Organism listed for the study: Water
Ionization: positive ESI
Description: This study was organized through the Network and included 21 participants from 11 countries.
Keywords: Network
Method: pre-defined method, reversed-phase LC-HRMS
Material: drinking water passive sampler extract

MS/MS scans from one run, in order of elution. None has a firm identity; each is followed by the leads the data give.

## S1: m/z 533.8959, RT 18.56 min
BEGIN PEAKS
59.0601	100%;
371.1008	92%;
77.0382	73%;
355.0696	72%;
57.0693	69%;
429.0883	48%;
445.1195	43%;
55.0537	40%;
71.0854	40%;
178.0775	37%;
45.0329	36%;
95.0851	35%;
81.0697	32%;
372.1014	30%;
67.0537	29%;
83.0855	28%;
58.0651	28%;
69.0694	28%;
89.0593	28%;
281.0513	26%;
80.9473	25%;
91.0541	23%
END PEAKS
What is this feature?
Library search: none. No formula scored well. Low-mass fragments fit 91.0541 C7H7+, 83.0855 C6H11+, 81.0697 C6H9+, 77.0382 C6H5+, 71.0854 C5H11+, 59.0601 C2H7N2+, 58.0651 C3H8N+.

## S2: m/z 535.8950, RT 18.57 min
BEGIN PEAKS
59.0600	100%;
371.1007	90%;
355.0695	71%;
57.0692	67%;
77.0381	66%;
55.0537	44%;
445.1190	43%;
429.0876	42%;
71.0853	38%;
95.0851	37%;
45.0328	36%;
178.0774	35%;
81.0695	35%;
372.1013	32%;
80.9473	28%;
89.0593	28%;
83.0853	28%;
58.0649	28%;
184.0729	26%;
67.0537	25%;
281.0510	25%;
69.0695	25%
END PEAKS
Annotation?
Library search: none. No formula scored well. Low-mass fragments fit 89.0593 C4H9O2+, 83.0853 C6H11+, 81.0695 C6H9+, 71.0853 C5H11+, 69.0695 C5H9+, 59.0600 C2H7N2+, 58.0649 C3H8N+.

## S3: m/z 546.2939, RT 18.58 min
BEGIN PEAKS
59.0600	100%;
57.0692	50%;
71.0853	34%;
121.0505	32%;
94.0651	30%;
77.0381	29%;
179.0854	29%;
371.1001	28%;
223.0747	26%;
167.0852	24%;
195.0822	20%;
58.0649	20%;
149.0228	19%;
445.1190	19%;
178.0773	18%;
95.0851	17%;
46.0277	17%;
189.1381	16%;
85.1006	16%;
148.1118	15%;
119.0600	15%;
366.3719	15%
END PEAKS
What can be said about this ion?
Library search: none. No formula scored well. Low-mass fragments fit 148.1118 C10H14N+, 119.0600 C7H7N2+, 95.0851 C7H11+, 94.0651 C6H8N+, 71.0853 C5H11+, 59.0600 C2H7N2+, 58.0649 C3H8N+.

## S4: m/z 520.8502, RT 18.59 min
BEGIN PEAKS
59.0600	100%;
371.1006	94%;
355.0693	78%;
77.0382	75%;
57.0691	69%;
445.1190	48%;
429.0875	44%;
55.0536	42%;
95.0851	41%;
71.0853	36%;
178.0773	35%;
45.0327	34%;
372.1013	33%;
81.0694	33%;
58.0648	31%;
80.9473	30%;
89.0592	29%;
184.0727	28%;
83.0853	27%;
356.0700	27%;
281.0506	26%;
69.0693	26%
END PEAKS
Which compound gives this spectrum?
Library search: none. No formula scored well. Low-mass fragments fit 95.0851 C7H11+, 83.0853 C6H11+, 71.0853 C5H11+, 59.0600 C2H7N2+, 58.0648 C3H8N+.

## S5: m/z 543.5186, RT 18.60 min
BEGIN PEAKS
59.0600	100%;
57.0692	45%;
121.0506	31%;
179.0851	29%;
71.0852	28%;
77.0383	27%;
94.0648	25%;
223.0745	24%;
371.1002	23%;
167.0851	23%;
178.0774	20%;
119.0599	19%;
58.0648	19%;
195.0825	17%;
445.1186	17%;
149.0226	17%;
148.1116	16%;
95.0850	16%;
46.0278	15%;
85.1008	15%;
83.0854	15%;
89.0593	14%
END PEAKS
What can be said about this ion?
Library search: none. No formula scored well. Low-mass fragments fit 94.0648 C6H8N+, 89.0593 C4H9O2+, 85.1008 C6H13+, 83.0854 C6H11+, 77.0383 C6H5+, 71.0852 C5H11+, 59.0600 C2H7N2+, 58.0648 C3H8N+.

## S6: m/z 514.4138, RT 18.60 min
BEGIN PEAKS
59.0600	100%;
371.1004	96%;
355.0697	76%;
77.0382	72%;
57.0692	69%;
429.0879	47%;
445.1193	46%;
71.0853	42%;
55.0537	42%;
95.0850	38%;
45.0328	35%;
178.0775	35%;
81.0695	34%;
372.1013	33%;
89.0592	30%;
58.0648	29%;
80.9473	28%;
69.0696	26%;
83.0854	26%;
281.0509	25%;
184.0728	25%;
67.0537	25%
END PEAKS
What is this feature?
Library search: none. No formula scored well. Low-mass fragments fit 83.0854 C6H11+, 81.0695 C6H9+, 77.0382 C6H5+, 71.0853 C5H11+, 69.0696 C5H9+, 59.0600 C2H7N2+, 58.0648 C3H8N+.

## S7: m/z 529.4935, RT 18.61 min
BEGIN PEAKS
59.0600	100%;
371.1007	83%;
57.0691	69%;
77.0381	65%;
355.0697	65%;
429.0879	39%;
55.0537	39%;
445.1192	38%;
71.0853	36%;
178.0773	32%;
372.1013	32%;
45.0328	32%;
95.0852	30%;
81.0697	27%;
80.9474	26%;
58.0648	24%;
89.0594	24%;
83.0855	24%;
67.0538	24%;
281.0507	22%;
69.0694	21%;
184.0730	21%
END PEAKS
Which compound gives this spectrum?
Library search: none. No formula scored well. Low-mass fragments fit 95.0852 C7H11+, 89.0594 C4H9O2+, 83.0855 C6H11+, 81.0697 C6H9+, 71.0853 C5H11+, 59.0600 C2H7N2+, 58.0648 C3H8N+.

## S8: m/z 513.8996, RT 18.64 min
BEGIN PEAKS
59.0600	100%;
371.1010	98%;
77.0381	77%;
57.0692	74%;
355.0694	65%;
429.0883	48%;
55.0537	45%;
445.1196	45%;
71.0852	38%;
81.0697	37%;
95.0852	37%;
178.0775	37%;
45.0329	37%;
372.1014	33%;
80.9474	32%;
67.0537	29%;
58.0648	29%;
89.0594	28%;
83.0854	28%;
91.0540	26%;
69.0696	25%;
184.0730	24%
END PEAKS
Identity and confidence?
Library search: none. No formula scored well. Low-mass fragments fit 95.0852 C7H11+, 91.0540 C7H7+, 89.0594 C4H9O2+, 83.0854 C6H11+, 81.0697 C6H9+, 71.0852 C5H11+, 69.0696 C5H9+, 59.0600 C2H7N2+, 58.0648 C3H8N+.

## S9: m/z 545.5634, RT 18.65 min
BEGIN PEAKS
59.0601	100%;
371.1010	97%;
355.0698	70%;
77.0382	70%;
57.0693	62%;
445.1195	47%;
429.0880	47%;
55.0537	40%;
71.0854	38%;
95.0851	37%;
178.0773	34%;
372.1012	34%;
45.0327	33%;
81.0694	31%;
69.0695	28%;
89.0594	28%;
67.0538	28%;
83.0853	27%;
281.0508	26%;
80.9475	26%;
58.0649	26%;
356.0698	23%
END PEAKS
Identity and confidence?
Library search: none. No formula scored well. Low-mass fragments fit 89.0594 C4H9O2+, 83.0853 C6H11+, 77.0382 C6H5+, 71.0854 C5H11+, 69.0695 C5H9+, 67.0538 C5H7+, 59.0601 C2H7N2+, 58.0649 C3H8N+.

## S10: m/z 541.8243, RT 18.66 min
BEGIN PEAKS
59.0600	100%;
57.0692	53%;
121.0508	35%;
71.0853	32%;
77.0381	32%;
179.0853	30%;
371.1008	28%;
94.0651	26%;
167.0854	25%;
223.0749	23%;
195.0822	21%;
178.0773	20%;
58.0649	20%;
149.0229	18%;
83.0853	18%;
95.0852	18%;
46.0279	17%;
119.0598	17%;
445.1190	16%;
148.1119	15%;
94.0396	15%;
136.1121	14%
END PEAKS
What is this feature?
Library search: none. No formula scored well. Low-mass fragments fit 148.1119 C10H14N+, 136.1121 C9H14N+, 95.0852 C7H11+, 94.0651 C6H8N+, 83.0853 C6H11+, 71.0853 C5H11+, 59.0600 C2H7N2+, 58.0649 C3H8N+.

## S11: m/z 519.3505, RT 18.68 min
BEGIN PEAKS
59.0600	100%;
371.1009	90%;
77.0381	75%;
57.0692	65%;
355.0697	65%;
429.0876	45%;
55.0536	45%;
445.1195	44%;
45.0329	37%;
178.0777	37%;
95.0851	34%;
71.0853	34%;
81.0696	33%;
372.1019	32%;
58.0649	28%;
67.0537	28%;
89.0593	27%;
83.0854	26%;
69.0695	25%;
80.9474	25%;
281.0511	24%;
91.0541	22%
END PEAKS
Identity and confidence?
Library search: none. No formula scored well. Low-mass fragments fit 91.0541 C7H7+, 89.0593 C4H9O2+, 83.0854 C6H11+, 81.0696 C6H9+, 71.0853 C5H11+, 69.0695 C5H9+, 59.0600 C2H7N2+, 58.0649 C3H8N+.

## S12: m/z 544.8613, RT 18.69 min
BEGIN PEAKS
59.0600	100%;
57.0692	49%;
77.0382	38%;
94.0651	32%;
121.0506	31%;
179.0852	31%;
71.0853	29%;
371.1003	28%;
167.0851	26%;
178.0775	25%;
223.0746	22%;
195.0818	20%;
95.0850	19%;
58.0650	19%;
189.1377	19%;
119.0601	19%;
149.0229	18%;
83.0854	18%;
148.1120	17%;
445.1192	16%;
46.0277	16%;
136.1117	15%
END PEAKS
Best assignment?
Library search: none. No formula scored well. Low-mass fragments fit 148.1120 C10H14N+, 136.1117 C9H14N+, 119.0601 C7H7N2+, 94.0651 C6H8N+, 83.0854 C6H11+, 77.0382 C6H5+, 71.0853 C5H11+, 59.0600 C2H7N2+, 58.0650 C3H8N+.

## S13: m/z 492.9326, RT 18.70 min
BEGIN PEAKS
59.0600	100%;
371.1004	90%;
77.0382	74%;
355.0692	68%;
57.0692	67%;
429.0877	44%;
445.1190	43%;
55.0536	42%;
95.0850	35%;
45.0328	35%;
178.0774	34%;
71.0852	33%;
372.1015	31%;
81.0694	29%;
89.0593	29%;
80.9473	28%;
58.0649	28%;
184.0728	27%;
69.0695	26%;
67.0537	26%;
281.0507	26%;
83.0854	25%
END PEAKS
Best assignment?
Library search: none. No formula scored well. Low-mass fragments fit 89.0593 C4H9O2+, 83.0854 C6H11+, 77.0382 C6H5+, 71.0852 C5H11+, 69.0695 C5H9+, 59.0600 C2H7N2+, 58.0649 C3H8N+.

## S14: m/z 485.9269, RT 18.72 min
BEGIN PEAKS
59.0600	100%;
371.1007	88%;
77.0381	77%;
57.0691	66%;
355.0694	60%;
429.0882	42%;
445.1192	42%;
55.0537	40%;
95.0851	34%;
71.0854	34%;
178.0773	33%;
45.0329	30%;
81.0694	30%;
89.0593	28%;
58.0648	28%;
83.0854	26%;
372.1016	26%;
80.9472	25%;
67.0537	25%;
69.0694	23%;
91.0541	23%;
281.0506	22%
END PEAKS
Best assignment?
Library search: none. No formula scored well. Low-mass fragments fit 95.0851 C7H11+, 91.0541 C7H7+, 89.0593 C4H9O2+, 83.0854 C6H11+, 71.0854 C5H11+, 59.0600 C2H7N2+, 58.0648 C3H8N+.

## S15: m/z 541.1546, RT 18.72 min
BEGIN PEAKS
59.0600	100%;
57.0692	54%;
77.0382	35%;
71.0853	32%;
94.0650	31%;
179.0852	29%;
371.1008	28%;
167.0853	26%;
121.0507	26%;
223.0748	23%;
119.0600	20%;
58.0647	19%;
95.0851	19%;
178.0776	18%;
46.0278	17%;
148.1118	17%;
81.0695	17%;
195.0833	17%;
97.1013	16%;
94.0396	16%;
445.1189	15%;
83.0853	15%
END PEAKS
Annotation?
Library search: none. No formula scored well. Low-mass fragments fit 148.1118 C10H14N+, 97.1013 C7H13+, 94.0650 C6H8N+, 94.0396 C4H4N3+, 83.0853 C6H11+, 81.0695 C6H9+, 77.0382 C6H5+, 71.0853 C5H11+, 59.0600 C2H7N2+, 58.0647 C3H8N+.

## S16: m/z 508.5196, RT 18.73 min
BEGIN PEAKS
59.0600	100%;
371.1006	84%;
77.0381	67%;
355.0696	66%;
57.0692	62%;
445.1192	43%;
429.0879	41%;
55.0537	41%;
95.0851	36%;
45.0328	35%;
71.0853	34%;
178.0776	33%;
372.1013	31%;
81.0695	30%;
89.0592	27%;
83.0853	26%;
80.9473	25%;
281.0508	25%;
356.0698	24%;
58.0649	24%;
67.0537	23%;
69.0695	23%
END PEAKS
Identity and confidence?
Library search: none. No formula scored well. Low-mass fragments fit 83.0853 C6H11+, 81.0695 C6H9+, 71.0853 C5H11+, 69.0695 C5H9+, 59.0600 C2H7N2+, 58.0649 C3H8N+.

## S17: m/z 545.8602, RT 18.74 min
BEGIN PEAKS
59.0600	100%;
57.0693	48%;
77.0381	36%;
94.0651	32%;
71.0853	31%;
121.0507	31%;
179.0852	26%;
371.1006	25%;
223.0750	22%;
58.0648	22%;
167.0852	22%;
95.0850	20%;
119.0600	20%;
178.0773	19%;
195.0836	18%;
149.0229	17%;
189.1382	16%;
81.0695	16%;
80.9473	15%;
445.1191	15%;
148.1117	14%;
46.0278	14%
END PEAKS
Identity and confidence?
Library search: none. No formula scored well. Low-mass fragments fit 148.1117 C10H14N+, 119.0600 C7H7N2+, 94.0651 C6H8N+, 81.0695 C6H9+, 71.0853 C5H11+, 59.0600 C2H7N2+, 58.0648 C3H8N+.

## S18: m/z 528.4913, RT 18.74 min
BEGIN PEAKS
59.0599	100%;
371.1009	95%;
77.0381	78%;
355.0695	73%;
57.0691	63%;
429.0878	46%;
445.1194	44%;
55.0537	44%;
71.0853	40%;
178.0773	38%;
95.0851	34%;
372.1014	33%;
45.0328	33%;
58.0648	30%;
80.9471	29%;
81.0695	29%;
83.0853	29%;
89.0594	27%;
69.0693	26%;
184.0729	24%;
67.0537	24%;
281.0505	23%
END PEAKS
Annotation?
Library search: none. No formula scored well. Low-mass fragments fit 89.0594 C4H9O2+, 83.0853 C6H11+, 81.0695 C6H9+, 71.0853 C5H11+, 59.0599 C2H7N2+, 58.0648 C3H8N+.

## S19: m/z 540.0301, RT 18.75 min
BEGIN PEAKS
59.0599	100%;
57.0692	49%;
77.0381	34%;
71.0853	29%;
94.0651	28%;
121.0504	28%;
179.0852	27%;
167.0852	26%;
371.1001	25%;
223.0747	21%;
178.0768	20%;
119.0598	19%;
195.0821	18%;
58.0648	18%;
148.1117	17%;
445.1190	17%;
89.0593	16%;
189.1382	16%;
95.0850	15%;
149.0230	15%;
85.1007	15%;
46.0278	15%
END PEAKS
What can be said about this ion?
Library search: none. No formula scored well. Low-mass fragments fit 149.0230 C8H5O3+, 94.0651 C6H8N+, 71.0853 C5H11+, 58.0648 C3H8N+.

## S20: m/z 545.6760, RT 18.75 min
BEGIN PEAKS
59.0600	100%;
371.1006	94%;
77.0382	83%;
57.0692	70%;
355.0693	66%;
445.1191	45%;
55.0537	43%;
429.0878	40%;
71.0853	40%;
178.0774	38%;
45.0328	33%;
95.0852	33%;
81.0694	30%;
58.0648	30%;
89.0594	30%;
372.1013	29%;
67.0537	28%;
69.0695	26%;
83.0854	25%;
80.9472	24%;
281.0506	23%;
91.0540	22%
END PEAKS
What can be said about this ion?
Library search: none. No formula scored well. Low-mass fragments fit 95.0852 C7H11+, 91.0540 C7H7+, 89.0594 C4H9O2+, 83.0854 C6H11+, 71.0853 C5H11+, 69.0695 C5H9+, 59.0600 C2H7N2+, 58.0648 C3H8N+.

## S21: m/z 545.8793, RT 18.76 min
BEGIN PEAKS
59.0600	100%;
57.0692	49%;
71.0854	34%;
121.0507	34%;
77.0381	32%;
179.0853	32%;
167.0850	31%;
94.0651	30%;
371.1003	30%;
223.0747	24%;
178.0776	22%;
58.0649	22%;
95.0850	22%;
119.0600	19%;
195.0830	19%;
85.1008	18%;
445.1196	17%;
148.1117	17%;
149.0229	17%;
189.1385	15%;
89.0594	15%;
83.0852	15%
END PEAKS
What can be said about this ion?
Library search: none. No formula scored well. Low-mass fragments fit 94.0651 C6H8N+, 89.0594 C4H9O2+, 83.0852 C6H11+, 71.0854 C5H11+, 59.0600 C2H7N2+, 58.0649 C3H8N+.

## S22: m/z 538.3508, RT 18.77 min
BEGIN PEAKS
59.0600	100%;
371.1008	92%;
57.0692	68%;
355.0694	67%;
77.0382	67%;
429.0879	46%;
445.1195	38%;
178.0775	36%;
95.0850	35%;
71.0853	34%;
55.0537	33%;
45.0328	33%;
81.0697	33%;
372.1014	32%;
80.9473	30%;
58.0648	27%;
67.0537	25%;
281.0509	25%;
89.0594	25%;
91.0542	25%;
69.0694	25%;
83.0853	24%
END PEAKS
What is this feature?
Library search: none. No formula scored well. Low-mass fragments fit 91.0542 C7H7+, 89.0594 C4H9O2+, 83.0853 C6H11+, 81.0697 C6H9+, 77.0382 C6H5+, 71.0853 C5H11+, 59.0600 C2H7N2+, 58.0648 C3H8N+.
